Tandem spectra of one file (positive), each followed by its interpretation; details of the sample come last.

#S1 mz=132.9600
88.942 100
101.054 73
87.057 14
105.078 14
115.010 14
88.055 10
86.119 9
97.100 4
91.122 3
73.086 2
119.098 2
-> Likely inorganic or metal-containing ion. This scan alone may not settle the call. Confidence 0.78. Elutes at 85 s.

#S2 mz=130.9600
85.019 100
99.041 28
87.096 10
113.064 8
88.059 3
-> Likely inorganic or metal-containing ion. This scan alone may not settle the call. Confidence 0.78. Elutes at 88 s.

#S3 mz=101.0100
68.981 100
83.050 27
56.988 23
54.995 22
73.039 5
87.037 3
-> Likely inorganic or metal-containing ion. This scan alone may not settle the call. Confidence 0.78. Elutes at 88 s.

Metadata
Organism or sample type: Homo sapiens
Acquired on: LTQ Orbitrap Velos (Thermo Scientific)
Sample metadata: material: maternal plasma
Study: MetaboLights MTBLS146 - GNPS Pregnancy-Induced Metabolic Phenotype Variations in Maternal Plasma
